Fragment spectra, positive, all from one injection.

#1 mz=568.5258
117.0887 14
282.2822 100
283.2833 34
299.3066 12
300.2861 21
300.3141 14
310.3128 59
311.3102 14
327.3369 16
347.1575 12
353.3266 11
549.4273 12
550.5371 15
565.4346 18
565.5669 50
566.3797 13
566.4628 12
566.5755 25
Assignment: Ion formula probably C35H70NO4+. A better scan would help confirm this. Much of the strong signal is not assigned to this ion. Retention time: 9.8 min.

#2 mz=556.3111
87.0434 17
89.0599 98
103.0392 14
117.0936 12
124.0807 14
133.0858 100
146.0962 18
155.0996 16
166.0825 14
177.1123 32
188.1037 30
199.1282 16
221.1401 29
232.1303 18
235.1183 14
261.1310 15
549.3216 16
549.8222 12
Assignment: By mass alone: 146.0962 C10H12N+, 103.0392 C4H7O3+, 89.0599 C4H9O2+, 87.0434 C4H7O2+. Possible markers: 89.0599 (polyethylene glycol unit). Retention time: 3.6 min.

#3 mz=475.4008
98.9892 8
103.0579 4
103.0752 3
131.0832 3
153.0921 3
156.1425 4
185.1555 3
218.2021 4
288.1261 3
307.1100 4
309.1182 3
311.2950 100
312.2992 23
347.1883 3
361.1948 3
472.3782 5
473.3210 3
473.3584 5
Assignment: Ranked ion formulas (unconfirmed): C28H51N4O2+, score 0.10. Retention time: 8.6 min.

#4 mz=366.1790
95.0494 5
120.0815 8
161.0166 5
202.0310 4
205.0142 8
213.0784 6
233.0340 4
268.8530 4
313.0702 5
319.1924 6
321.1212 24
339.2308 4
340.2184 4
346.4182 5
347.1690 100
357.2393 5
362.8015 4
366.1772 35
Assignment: Mass differences fit C2H7N to 321.1212. By mass alone: 120.0815 C8H10N+. Retention time: 2.3 min.

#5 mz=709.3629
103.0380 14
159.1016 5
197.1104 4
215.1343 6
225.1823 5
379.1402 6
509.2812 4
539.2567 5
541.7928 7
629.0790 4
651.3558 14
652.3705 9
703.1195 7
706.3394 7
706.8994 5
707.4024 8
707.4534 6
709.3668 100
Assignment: By mass alone: 159.1016 C8H15O3+, 103.0380 C4H7O3+. Retention time: 4.0 min.

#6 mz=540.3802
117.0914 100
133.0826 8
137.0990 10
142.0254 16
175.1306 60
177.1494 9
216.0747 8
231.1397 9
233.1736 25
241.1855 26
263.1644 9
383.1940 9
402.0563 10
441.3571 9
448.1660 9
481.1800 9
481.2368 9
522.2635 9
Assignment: By mass alone: 117.0914 C6H13O2+. Retention time: 4.7 min.

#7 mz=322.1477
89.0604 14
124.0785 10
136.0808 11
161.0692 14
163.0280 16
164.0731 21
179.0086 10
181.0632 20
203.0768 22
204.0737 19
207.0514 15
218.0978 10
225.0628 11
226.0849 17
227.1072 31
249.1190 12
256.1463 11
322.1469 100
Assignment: By mass alone: 89.0604 C4H9O2+. Possible markers: 89.0604 (polyethylene glycol unit). Retention time: 3.0 min.

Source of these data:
Source: Homo sapiens
Mass spectrometer: maXis impact HD
Run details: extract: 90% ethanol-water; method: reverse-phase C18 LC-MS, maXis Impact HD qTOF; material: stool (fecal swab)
Title: American Gut Phase 1 - Metabolomics
Tags: human, stool, fecal, metabolome
